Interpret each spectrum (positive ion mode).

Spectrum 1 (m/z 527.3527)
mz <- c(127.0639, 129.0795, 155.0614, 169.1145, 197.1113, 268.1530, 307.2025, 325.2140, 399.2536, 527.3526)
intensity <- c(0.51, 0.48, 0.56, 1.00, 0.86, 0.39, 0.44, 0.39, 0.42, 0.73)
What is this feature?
No annotation. Eluted at 119 s.

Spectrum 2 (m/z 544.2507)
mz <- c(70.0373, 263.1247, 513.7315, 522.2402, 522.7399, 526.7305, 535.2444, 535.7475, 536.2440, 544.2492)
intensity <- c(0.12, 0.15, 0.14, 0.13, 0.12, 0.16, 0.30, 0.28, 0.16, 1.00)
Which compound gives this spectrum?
Unknown. Eluted at 262 s.

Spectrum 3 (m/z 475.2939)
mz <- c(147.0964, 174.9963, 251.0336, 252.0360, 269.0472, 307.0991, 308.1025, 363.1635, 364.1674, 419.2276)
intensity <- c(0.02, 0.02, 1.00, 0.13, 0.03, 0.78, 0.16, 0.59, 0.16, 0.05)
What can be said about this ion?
Best ion formula, uncertain: C26H35N8O+. This ion alone may not settle the call. Much of the strong signal is not assigned to this ion. Eluted at 340 s.

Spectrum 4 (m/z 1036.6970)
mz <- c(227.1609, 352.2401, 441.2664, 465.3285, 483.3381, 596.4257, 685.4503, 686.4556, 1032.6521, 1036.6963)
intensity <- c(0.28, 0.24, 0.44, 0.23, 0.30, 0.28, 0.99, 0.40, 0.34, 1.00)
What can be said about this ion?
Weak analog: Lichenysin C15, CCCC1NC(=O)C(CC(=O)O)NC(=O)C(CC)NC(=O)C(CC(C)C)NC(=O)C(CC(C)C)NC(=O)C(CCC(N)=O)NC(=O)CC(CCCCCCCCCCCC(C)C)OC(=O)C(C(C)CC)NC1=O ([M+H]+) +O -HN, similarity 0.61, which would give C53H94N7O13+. Eluted at 372 s.

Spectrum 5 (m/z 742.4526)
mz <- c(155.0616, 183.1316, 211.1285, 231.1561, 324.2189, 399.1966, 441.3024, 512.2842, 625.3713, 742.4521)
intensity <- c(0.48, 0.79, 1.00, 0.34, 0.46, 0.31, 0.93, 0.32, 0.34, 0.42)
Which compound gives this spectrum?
Best ion formula, uncertain: C38H60N7O8+. The call may need more than this one scan. Estimated probability 0.52. Eluted at 210 s.
Possible structures for C38H59N7O8 [M+H]+ (probability): 11% CCC(C)C(NC(=O)C(NC(=O)C1CCCN1C(=O)C(Cc1ccccc1)NC(=O)C1CCCN1C(=O)CN)C(C)CC)C(=O)NC(C(=O)O)C(C)C; 6% CCC(C)C(NC(=O)C1CCCN1C(=O)C(Cc1ccccc1)NC(=O)C1CCCN1C(=O)CN)C(=O)NC(CC(C)C)C(=O)NC(C(=O)O)C(C)C; 83% other
Peak assignments: 211.1285 C7H19N2O5+; 231.1561 C8H19N6O2+; 324.2189 C19H26N5+; 399.1966 C27H27O3+; 625.3713 C33H49N6O6+ (loss of C5H11NO2); 742.4521 precursor

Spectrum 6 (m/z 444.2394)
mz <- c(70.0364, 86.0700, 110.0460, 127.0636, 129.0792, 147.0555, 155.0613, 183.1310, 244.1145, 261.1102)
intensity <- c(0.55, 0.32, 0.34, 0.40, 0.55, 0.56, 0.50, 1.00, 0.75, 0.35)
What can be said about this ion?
No confident match or formula. Eluted at 89 s.

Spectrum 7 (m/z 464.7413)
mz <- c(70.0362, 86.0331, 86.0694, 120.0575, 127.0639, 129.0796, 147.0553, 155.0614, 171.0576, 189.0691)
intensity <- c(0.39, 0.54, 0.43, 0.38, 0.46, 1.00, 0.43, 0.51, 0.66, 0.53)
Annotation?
Unknown. Eluted at 148 s.

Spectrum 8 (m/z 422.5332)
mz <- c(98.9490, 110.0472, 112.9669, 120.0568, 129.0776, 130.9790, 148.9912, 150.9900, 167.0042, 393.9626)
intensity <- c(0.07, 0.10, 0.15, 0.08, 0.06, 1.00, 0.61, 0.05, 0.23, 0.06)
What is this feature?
Reads as inorganic or metal-containing ion. Estimated probability 0.80. Eluted at 266 s.

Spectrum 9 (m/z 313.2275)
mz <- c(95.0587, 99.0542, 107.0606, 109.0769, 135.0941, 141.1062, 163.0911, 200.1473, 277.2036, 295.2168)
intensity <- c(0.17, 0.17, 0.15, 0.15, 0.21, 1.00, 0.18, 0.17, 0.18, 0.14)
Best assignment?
Losses from the precursor: H2O to 295.2168. Small ions: 107.0606 C6H7N2+. Eluted at 246 s.

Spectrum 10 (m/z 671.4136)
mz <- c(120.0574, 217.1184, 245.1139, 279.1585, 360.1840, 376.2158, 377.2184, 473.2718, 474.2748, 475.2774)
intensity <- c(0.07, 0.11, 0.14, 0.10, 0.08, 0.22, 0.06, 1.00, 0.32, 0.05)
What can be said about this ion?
Best ion formula, uncertain: C35H55N6O7+. The call may need more than this one scan. Estimated probability 0.56. Eluted at 206 s.
Peak assignments: 217.1184 C9H17N2O4+; 279.1585 C16H23O4+; 376.2158 C24H28N2O2+•; 473.2718 C20H37N6O7+ (loss of C15H18)

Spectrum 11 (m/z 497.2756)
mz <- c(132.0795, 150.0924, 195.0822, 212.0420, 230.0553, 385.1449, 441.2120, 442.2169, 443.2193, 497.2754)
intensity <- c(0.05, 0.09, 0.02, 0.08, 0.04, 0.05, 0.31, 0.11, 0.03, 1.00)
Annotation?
Best ion formula, uncertain: C26H34N8NaO+. This scan alone may not settle the call. Estimated probability 0.78. Eluted at 341 s.
Peak assignments: 212.0420 C7H5N6NaO+•; 441.2120 C22H26N8NaO+ (loss of C4H8); 497.2754 precursor

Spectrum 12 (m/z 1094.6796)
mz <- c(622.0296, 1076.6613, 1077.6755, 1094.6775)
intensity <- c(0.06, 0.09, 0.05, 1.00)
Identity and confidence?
Best ion formula, uncertain: C58H92N7O13+. This scan alone may not settle the call. Estimated probability 0.69. Eluted at 389 s.
Possible structures for C58H91N7O13 [M+H]+ (probability): 11% CNCC(CC(c1c[nH]cn1)C1NC(=O)C2(CCCC2)C1CC1C(O)C(OC2OCC(O)C(O)C2O)C(C)(CO)C2CCC3(C)C(CC=C4C5CC(C)(CO)CCC5(C(=O)O)C(CO)C(Cc5cnc[nH]5)C43C)C12C)C(N)O; 89% other
Peak assignments: 1076.6613 C58H90N7O12+ (loss of H2O); 1077.6755 C58H91N7O12+•; 1094.6775 precursor

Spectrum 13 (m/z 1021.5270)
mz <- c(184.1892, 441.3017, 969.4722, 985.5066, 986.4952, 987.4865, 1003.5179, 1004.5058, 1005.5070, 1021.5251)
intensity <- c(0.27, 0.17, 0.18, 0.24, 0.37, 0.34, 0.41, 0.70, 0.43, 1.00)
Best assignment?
Unknown. Eluted at 244 s.

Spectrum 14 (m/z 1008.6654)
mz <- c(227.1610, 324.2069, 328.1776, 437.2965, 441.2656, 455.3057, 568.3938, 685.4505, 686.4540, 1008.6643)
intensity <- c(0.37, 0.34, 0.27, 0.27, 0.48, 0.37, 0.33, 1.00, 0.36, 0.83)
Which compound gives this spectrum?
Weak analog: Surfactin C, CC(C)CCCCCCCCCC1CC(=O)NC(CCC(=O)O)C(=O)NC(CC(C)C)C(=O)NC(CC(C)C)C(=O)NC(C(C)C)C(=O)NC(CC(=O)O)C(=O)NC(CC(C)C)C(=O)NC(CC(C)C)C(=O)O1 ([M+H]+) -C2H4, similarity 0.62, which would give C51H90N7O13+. Eluted at 361 s.

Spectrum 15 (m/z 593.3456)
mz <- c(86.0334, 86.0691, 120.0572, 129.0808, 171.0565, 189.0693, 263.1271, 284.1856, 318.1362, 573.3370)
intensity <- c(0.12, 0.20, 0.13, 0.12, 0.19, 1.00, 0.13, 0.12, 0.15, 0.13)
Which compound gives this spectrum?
Losses from the precursor: HF to 573.3370. Eluted at 235 s.

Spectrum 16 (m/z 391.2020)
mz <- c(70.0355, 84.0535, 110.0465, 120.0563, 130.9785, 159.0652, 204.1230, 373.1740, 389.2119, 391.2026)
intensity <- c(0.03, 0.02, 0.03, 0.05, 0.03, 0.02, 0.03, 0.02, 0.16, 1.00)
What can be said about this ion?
Small ions: 159.0652 C7H11O4+. Eluted at 258 s.

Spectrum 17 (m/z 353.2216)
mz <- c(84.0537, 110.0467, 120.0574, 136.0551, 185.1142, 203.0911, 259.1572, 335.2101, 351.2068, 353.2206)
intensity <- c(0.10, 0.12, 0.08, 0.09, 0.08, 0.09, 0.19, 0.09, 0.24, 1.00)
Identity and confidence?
Losses from the precursor: H2O to 335.2101. Eluted at 246 s.

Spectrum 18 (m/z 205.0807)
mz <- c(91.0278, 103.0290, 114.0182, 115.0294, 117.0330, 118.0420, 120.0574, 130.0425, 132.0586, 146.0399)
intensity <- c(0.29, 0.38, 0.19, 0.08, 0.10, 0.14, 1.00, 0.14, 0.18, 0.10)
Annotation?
Small ions: 114.0182 C4H4NO3+. Eluted at 84 s.

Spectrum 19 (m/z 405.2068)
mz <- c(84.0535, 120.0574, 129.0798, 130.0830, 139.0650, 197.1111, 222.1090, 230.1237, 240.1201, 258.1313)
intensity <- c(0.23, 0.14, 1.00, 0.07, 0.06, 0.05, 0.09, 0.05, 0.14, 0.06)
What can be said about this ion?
Likely magnesium adduct ion: MgC14H34N2O8Na+. Estimated probability 0.58. Eluted at 110 s.

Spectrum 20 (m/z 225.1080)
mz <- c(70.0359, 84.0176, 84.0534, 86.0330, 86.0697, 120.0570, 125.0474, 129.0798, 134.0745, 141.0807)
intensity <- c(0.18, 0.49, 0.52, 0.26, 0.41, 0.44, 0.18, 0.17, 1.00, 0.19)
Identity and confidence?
No confident match or formula. Eluted at 70 s.

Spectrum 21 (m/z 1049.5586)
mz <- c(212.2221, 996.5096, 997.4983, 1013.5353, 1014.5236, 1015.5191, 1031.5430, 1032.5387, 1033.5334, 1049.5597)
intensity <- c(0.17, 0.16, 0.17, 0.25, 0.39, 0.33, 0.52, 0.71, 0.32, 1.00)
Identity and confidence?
Best ion formula, uncertain: C54H73N12O10+. This scan alone may not settle the call. Eluted at 262 s.

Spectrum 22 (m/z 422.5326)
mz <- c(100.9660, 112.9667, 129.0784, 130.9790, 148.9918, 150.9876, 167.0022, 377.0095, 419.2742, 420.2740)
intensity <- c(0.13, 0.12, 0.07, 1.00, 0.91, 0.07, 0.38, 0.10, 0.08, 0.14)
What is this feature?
Reads as inorganic or metal-containing ion. Estimated probability 0.80. Eluted at 290 s.

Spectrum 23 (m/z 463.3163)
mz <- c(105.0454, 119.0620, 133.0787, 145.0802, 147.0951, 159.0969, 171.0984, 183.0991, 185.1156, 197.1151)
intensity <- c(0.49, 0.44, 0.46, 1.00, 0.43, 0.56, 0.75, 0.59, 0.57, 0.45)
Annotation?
Unassigned. Eluted at 278 s.

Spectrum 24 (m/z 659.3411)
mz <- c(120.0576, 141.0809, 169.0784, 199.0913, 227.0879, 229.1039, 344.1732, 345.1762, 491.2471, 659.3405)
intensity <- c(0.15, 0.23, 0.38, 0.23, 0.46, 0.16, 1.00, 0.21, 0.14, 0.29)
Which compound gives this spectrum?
Best ion formula, uncertain: C32H47N6O9+. The call may need more than this one scan. Estimated probability 0.68. Eluted at 179 s.
Possible structures for C32H46N6O9 [M+H]+ (probability): 15% CC(N)C(=O)N1CCCC1C(=O)NC(Cc1ccccc1)C(=O)N1CCCC1C(=O)NC(CCC(=O)O)C(=O)NC(C(=O)O)C(C)C (in silico); 85% other
Peak assignments: 491.2471 C19H35N6O9+ (loss of C13H12); 659.3405 precursor

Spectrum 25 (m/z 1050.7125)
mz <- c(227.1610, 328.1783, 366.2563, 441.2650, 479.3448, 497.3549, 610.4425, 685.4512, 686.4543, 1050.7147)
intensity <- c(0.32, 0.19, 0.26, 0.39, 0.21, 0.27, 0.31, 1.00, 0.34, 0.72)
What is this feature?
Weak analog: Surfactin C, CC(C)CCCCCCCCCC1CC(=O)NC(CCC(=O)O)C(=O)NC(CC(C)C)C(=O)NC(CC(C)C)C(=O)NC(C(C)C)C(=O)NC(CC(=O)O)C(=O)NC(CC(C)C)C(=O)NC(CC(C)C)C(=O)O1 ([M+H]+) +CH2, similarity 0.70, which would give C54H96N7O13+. Eluted at 387 s.

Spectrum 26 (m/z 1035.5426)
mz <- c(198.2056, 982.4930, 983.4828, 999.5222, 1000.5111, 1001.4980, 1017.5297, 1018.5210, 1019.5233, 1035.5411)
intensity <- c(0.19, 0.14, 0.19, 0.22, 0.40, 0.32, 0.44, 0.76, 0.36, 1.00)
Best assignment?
Losses from the precursor: H2O to 1017.5297. Eluted at 251 s.

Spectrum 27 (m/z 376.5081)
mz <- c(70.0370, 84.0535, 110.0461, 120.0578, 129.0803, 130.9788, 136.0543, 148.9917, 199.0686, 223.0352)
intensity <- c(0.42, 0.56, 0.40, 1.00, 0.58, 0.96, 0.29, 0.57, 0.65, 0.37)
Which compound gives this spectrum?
Reads as inorganic or metal-containing ion. This scan alone may not settle the call. Estimated probability 0.74. Eluted at 247 s.

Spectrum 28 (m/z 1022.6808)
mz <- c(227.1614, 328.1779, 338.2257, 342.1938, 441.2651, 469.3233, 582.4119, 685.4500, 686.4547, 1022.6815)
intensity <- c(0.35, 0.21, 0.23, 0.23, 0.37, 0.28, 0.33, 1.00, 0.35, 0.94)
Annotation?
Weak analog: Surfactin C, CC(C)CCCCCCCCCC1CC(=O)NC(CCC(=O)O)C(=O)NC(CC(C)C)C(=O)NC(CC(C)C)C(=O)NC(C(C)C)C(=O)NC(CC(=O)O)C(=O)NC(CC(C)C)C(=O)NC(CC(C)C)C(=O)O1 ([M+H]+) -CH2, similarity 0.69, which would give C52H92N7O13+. Eluted at 364 s.

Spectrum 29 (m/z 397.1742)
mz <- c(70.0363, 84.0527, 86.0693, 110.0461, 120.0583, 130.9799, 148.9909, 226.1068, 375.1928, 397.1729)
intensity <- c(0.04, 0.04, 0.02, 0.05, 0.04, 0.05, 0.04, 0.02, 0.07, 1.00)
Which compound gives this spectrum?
Best ion formula, uncertain: C20H26N2NaO5+. This scan alone may not settle the call. Eluted at 277 s.

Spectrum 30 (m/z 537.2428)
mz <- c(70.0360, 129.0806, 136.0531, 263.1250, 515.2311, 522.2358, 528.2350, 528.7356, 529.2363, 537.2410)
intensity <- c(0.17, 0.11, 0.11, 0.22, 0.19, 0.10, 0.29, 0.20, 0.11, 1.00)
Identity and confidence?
Not annotated. Eluted at 252 s.

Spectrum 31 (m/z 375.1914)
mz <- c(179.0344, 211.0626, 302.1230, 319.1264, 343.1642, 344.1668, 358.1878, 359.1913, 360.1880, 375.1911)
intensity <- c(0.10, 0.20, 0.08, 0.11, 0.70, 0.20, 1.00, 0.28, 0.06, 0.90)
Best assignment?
Tentative formulas, best first: C20H27N2O5+ (41% of fragment height). Losses from the precursor: CH4O to 343.1642. Eluted at 276 s.

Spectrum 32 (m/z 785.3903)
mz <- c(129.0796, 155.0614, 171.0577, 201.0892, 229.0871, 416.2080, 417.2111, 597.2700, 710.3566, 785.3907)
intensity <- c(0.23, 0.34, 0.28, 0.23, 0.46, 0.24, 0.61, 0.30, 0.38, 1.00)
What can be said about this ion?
Losses from the precursor: C2H5NO2 to 710.3566. Eluted at 161 s.

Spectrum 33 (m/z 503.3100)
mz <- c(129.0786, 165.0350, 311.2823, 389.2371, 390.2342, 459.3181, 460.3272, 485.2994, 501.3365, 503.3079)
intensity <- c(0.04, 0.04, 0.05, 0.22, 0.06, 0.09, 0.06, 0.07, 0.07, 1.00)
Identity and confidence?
Losses from the precursor: H2O to 485.2994, CO2 to 459.3181. Eluted at 335 s.

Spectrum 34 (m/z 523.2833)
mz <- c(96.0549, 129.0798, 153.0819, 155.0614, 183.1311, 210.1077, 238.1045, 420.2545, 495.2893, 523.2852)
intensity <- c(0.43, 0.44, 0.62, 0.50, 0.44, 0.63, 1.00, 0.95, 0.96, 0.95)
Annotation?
No annotation. Eluted at 140 s.

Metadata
Species: Staphylococcus sp.
MS platform: impact HD
Sample: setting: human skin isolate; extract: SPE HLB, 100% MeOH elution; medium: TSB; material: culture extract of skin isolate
Title: Human Skin Microbiome Isolates
MassIVE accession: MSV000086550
